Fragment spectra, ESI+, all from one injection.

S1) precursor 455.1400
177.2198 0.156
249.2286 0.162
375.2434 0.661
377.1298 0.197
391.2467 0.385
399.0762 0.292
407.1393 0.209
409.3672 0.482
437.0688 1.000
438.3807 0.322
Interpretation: Losses from the precursor: C4H8 to 399.0762. It comes off at 342 s.

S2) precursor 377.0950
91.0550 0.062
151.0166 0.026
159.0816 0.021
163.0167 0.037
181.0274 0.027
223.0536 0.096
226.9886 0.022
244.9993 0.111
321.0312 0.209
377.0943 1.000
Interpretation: Losses from the precursor: C4H8 to 321.0312. By mass alone: 91.0550 C7H7+. Commonly read as 91.0550 (benzyl or tropylium), though other structures fit. Tentative formulas, best first: C15H23O7P2+ 0.17. It comes off at 346 s.

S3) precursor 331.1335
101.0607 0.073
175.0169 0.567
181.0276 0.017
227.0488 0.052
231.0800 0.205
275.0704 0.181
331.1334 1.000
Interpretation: Best ion formula, uncertain: C15H24O6P+. It comes off at 359 s.
Fragment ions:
  m/z 101.0607 C5H9O2+
  m/z 175.0169 C6H8O4P+ loss of C9H16O2
  m/z 227.0488 C10H12O4P+ loss of C5H12O2
  m/z 231.0800 C10H16O4P+ loss of C5H8O2
  m/z 275.0704 C11H16O6P+ loss of C4H8
  m/z 331.1334 C15H24O6P+ precursor
Chance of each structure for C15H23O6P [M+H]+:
  CCCCOP(=O)(OCC1(CO)COC1)Oc1ccccc1 (in silico), p=0.15
  other, p=0.85

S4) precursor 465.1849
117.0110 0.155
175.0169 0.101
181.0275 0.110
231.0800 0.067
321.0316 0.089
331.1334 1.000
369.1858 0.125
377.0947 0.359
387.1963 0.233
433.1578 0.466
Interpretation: Losses from the precursor: CH4O to 433.1578. Tentative formulas, best first: C20H35O8P2+ 0.43. It comes off at 418 s.

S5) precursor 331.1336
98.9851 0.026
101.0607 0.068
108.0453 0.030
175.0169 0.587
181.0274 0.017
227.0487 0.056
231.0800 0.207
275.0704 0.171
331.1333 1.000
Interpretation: Best ion formula, uncertain: C15H24O6P+. It comes off at 424 s.
Fragment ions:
  m/z 98.9851 H4O4P+
  m/z 101.0607 C5H9O2+
  m/z 175.0169 C6H8O4P+ loss of C9H16O2
  m/z 227.0487 C10H12O4P+ loss of C5H12O2
  m/z 231.0800 C10H16O4P+ loss of C5H8O2
  m/z 275.0704 C11H16O6P+ loss of C4H8
  m/z 331.1333 C15H24O6P+ precursor
Chance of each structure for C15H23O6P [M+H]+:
  CCCCOP(=O)(OCC1(CO)COC1)Oc1ccccc1 (in silico), p=0.15
  other, p=0.85

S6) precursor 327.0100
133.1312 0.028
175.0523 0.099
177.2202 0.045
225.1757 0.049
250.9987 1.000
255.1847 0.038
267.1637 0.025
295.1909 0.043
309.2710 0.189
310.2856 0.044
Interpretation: Best ion formula, uncertain: C9H19Cl3O4P+. This scan alone may not settle the call. It comes off at 434 s.

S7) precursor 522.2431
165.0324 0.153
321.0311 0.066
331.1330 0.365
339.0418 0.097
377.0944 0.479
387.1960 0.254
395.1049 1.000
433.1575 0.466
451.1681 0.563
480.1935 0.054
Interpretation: Tentative formulas, best first: C23H42NO8P2+ 0.21. It comes off at 435 s.

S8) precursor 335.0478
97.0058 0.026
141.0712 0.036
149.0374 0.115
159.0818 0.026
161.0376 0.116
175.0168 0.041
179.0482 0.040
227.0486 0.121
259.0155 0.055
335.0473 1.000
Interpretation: Probably not a sample metabolite as such: calcium adduct ion, CaC14H15O7+. It comes off at 475 s.

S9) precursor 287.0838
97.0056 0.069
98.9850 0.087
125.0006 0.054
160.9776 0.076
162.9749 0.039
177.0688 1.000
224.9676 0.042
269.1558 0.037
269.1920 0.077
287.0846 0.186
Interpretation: Best ion formula, uncertain: C9H21O6P2+. It comes off at 491 s.
Fragment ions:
  m/z 97.0056 CH6O3P+ loss of C8H15O3P
  m/z 160.9776 CH7O5P2+ loss of C8H14O
  m/z 177.0688 C7H14O3P+ loss of C2H7O3P
  m/z 287.0846 C9H21O6P2+ precursor
Chance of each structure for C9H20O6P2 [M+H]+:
  CCC1(COP(C)(=O)OC)COP(C)(=O)OC1, p=0.47
  other, p=0.53

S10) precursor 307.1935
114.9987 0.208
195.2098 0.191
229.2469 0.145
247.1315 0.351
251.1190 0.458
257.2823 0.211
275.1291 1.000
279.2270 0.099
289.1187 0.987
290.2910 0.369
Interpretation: The ion is C18H27O4+. This scan alone may not settle the call. Some main peaks are unassigned, so the spectrum may be mixed. It comes off at 492 s.

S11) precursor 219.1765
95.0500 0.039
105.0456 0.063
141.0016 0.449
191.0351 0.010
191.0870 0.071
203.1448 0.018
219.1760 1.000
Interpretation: Best ion formula, uncertain: C15H23O+. It comes off at 522 s.

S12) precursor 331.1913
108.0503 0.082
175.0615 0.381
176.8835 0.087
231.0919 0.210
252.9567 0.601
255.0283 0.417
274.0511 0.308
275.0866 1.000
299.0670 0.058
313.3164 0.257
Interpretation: Best ion formula, uncertain: C18H28NaO4+. Another ion of the same compound would help confirm this. Some main peaks are unassigned, so the spectrum may be mixed. It comes off at 527 s.

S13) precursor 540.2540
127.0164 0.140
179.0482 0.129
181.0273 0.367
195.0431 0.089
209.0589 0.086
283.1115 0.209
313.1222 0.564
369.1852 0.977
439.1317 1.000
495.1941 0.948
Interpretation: Losses from the precursor: C2H7N to 495.1941. Tentative formulas, best first: C23H44NO9P2+ 0.19. It comes off at 549 s.

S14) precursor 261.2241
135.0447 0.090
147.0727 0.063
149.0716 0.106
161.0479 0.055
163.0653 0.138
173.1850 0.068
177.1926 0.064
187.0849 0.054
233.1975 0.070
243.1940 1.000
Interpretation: The ion is C18H29O+. This scan alone may not settle the call. Some main peaks are unassigned, so the spectrum may be mixed. It comes off at 565 s.

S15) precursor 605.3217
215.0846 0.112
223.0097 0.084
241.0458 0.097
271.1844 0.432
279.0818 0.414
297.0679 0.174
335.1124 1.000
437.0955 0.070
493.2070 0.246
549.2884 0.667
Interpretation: The ion is C33H51O6P2+. This scan alone may not settle the call. It comes off at 579 s.

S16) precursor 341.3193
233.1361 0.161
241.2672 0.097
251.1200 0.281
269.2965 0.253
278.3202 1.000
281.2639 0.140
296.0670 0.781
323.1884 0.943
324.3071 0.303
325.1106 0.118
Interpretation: Best ion formula, uncertain: C20H41N2O2+. Some main peaks are unassigned, so the spectrum may be mixed. It comes off at 597 s.

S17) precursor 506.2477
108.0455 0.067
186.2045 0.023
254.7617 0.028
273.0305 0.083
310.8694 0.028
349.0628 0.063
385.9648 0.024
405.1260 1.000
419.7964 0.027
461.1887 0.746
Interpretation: Losses from the precursor: C2H7N to 461.1887. By mass alone: 108.0455 C6H6NO+. It comes off at 617 s.

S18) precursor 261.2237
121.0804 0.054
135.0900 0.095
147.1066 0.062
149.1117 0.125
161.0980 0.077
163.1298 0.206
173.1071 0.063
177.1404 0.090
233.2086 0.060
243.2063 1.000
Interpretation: The ion is C18H29O+. This scan alone may not settle the call. Some main peaks are unassigned, so the spectrum may be mixed. It comes off at 621 s.

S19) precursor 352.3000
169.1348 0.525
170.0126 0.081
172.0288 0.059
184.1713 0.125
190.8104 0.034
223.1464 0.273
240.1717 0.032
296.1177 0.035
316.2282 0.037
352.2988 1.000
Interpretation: Tentative formulas, best first: C20H38N3O2+ 0.11. It comes off at 640 s.

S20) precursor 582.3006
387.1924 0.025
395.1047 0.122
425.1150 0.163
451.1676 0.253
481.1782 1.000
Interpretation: No confident match or formula. It comes off at 653 s.

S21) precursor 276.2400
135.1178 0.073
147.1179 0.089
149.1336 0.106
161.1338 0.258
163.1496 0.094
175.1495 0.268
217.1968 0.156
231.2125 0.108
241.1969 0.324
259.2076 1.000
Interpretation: Unknown. It comes off at 678 s.

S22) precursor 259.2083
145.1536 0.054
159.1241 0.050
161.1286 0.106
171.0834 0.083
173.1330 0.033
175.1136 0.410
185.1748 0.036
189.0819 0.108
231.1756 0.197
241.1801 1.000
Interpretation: Best ion formula, uncertain: C18H27O+. Some main peaks are unassigned, so the spectrum may be mixed. It comes off at 682 s.

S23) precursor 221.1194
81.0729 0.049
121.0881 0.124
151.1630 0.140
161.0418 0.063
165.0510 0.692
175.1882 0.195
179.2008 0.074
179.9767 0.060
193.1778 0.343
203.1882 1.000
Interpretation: Best ion formula, uncertain: C13H17O3+. Another ion of the same compound would help confirm this. Some main peaks are unassigned, so the spectrum may be mixed. It comes off at 697 s.

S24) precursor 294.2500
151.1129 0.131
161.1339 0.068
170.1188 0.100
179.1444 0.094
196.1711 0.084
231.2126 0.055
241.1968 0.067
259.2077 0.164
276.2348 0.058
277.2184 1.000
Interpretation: Not annotated. It comes off at 711 s.

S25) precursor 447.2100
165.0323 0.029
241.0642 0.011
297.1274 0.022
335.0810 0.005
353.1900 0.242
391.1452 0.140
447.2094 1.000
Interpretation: Tentative formulas, best first: C21H37O6P2+ 0.35. It comes off at 721 s.

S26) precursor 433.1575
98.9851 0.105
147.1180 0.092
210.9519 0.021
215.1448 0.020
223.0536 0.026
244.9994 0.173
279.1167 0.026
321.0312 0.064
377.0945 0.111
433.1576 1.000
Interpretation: Losses from the precursor: C4H8 to 377.0945. By mass alone: 147.1180 C11H15+. Tentative formulas, best first: C24H27NaO4P+ 0.16. It comes off at 749 s.

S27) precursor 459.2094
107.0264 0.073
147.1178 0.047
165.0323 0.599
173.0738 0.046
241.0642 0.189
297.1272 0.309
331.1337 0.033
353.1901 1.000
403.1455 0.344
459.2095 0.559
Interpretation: Losses from the precursor: C4H8 to 403.1455. Tentative formulas, best first: C22H37O6P2+ 0.34. It comes off at 761 s.

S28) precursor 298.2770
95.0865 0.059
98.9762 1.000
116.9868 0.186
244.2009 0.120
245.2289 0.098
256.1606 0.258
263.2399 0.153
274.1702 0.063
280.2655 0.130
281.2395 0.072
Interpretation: Best ion formula, uncertain: C18H36NO2+. It comes off at 766 s.

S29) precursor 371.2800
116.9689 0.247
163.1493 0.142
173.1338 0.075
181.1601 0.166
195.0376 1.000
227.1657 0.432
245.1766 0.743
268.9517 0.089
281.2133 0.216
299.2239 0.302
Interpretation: By mass alone: 173.1338 C13H17+, 163.1493 C12H19+. It comes off at 769 s.

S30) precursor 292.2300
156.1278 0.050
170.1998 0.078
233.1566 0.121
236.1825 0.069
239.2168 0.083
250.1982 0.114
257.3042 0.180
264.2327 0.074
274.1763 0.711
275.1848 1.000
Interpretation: Best ion formula, uncertain: C18H30NO2+. Some main peaks are unassigned, so the spectrum may be mixed. It comes off at 790 s.

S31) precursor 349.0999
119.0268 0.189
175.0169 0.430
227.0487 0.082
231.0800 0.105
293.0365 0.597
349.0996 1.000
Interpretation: Losses from the precursor: C4H8 to 293.0365. Tentative formulas, best first: C14H23O6P2+ 0.27. It comes off at 825 s.

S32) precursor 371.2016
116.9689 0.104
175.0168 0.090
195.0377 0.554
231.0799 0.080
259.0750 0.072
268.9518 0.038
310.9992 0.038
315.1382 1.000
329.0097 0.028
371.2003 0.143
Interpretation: Losses from the precursor: C4H8 to 315.1382. Tentative formulas, best first: C19H32O5P+ 0.29. It comes off at 835 s.

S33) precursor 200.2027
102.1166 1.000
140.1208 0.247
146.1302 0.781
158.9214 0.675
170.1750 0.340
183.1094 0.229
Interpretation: The ion is C12H26NO+. Some main peaks are unassigned, so the spectrum may be mixed. It comes off at 840 s.

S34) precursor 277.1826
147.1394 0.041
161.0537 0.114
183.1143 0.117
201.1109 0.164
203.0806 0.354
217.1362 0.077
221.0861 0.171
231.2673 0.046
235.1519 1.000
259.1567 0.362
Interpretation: The ion is C17H25O3+. This scan alone may not settle the call. Some main peaks are unassigned, so the spectrum may be mixed. It comes off at 864 s.

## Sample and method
Source: Mus musculus
Instrument: LTQ Orbitrap Velos
Preparation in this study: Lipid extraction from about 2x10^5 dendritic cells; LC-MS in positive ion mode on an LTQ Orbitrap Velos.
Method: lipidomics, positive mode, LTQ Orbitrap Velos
Material: dendritic cells
Time: 4 h
Treatment: mock inoculum
Study: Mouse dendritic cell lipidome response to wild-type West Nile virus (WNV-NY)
